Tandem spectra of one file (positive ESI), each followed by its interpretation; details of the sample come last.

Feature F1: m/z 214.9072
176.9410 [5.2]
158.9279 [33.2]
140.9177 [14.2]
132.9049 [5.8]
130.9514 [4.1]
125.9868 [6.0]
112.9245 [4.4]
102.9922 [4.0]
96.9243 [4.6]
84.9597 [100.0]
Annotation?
Likely inorganic or metal-containing ion. tR 39 s.

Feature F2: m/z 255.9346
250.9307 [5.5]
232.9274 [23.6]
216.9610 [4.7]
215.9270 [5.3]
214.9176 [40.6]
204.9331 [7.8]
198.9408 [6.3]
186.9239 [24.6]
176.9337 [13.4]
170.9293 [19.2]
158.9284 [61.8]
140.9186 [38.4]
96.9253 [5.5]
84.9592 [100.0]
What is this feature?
Likely inorganic or metal-containing ion. tR 41 s.

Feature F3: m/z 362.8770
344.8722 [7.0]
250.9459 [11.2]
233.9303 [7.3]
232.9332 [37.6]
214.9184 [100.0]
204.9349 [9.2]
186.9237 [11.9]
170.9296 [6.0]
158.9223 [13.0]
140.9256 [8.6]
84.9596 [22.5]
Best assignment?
Likely inorganic or metal-containing ion. tR 43 s.

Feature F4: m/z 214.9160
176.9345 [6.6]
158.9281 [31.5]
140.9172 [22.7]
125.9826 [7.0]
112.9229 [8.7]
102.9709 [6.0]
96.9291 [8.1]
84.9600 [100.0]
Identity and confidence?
Likely inorganic or metal-containing ion. tR 45 s.

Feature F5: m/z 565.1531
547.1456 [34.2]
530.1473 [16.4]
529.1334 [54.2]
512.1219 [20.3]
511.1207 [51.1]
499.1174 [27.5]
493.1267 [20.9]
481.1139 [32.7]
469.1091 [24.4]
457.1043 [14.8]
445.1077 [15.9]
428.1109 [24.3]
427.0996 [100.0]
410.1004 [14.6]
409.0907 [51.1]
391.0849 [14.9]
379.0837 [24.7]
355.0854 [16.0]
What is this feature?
C26H29O14+; most likely C26H28O14 as [M+H]+. No structure assigned. This scan alone may not settle the call. tR 303 s.
Peaks: 355.0854: C12H19O12+; 379.0837: C14H19O12+ loss of C12H10O2; 391.0849: C15H19O12+ loss of C11H10O2; 427.0996: C22H19O9+ loss of C4H10O5; 445.1077: C22H21O10+ loss of C4H8O4; 469.1091: C24H21O10+ loss of C2H8O4; 481.1139: C25H21O10+ loss of CH8O4; 499.1174: C25H23O11+ loss of CH6O3; 511.1207: C26H23O11+ loss of 3 H2O; 529.1334: C26H25O12+ loss of 2 H2O; 547.1456: C26H27O13+ loss of H2O

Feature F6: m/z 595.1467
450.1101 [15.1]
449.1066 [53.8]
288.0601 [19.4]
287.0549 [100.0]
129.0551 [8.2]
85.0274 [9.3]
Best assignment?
C30H27O13+; most likely C30H26O13 as [M+H]+. No structure assigned. tR 325 s.
Structure candidates for C30H26O13 [M+H]+, most likely first: 0.10 Tiliroside, O=C(C=Cc1ccc(O)cc1)OCC1OC(Oc2c(-c3ccc(O)cc3)oc3cc(O)cc(O)c3c2=O)C(O)C(O)C1O; 0.05 buddlenoid A, O=C(C=Cc1ccc(O)cc1)OCC1OC(Oc2cc(O)c3c(=O)c(O)c(-c4ccc(O)cc4)oc3c2)C(O)C(O)C1O; 0.04 O=C(C=Cc1ccc(O)cc1)OCC1OC(Oc2cc3c(O)cc(=O)cc-3oc2-c2ccc(O)c(O)c2)C(O)C(O)C1O; 0.03 7-O-(4-Hydroxycinnamoyl) astragalin, O=C(C=Cc1ccc(O)cc1)Oc1cc(O)c2c(=O)c(OC3OC(CO)C(O)C(O)C3O)c(-c3ccc(O)cc3)oc2c1; 0.78 not listed
Peaks: 85.0274: C4H5O2+; 129.0551: C6H9O3+; 287.0549: C15H11O6+

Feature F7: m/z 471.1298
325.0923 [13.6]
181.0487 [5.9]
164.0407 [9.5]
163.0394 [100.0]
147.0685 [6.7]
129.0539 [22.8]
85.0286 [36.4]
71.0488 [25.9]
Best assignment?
Likely metal adduct ion. tR 353 s.

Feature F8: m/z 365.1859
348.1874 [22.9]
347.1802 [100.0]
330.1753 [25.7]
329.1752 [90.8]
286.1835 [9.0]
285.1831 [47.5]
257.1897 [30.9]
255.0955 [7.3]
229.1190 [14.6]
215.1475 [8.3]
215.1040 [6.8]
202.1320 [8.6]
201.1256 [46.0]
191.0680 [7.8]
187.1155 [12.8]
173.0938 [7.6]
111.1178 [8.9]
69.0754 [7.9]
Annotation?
Best ion formula, uncertain: C22H25N2O3+. tR 450 s.

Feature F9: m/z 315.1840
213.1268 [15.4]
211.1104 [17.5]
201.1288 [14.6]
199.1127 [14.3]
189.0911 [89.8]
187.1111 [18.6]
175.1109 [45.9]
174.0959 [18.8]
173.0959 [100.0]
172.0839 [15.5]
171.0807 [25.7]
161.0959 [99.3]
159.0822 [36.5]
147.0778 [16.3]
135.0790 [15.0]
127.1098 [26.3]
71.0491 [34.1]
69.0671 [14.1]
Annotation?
Probably not a sample metabolite as such: calcium adduct ion, CaC15H31O4+. tR 589 s.

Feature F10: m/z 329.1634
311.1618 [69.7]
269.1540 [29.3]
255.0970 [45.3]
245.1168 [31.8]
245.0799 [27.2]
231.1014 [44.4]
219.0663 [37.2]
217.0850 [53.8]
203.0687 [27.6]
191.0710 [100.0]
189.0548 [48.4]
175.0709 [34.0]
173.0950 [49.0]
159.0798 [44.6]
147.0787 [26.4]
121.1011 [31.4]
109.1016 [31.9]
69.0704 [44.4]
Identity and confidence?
Likely metal adduct ion. tR 749 s.

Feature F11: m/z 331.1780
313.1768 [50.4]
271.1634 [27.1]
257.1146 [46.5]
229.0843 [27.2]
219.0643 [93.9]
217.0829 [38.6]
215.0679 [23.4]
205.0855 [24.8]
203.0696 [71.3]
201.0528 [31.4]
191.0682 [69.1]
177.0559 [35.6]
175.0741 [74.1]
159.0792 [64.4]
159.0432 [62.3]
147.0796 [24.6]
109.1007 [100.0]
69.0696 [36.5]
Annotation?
Probably not a sample metabolite as such: calcium adduct ion, CaC18H29NO2+. tR 810 s.

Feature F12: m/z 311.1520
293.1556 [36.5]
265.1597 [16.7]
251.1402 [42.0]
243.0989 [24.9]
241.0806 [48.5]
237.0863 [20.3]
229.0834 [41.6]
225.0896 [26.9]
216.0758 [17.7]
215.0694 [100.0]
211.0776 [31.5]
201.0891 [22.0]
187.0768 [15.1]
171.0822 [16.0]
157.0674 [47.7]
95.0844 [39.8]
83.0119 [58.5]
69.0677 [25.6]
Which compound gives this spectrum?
Probably not a sample metabolite as such: calcium adduct ion, CaC15H27O4+. tR 993 s.

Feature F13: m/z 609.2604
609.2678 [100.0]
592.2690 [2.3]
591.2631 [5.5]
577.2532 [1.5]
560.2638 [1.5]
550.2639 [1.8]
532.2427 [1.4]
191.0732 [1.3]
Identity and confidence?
Best ion formula, uncertain: C32H42NaO10+. This scan alone may not settle the call. tR 1208 s.

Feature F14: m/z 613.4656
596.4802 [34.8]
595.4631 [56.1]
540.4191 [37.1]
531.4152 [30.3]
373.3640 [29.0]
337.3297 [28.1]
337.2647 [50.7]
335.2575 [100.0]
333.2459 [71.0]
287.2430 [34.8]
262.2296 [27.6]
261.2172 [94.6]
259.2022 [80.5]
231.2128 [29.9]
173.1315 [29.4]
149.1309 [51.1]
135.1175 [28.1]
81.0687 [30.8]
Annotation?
Best ion formula, uncertain: C35H65O8+. This scan alone may not settle the call. tR 1411 s.
Structure candidates for C35H64O8 [M+H]+, most likely first: 0.28 Annomuricin B, CCCCCCCCCCCCC(O)C1CCC(C(O)CCCC(O)C(O)CCCCCC(O)CC2=CC(C)OC2=O)O1; 0.72 not listed
Peaks: 81.0687: C6H9+; 135.1175: C10H15+; 149.1309: C11H17+; 173.1315: C13H17+; 231.2128: C17H27+; 333.2459: C21H33O3+; 335.2575: C21H35O3+; 373.3640: C23H49O3+; 595.4631: C35H63O7+ loss of H2O

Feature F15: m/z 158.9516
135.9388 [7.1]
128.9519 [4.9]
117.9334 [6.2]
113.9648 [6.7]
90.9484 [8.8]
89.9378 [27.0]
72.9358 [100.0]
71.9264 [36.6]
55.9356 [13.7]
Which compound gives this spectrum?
Likely inorganic or metal-containing ion. tR 1671 s.

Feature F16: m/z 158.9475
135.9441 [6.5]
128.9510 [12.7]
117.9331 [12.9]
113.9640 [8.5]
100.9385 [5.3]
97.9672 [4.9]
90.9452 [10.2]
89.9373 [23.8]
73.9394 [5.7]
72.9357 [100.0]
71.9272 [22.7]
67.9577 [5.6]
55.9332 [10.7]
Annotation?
Likely inorganic or metal-containing ion. tR 1673 s.

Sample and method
Organism: Eremophila glabra
Acquired on: micrOTOF-Q II
Setting: eremean
Material: leaf extract
Phylogenetic clade: h14
Project: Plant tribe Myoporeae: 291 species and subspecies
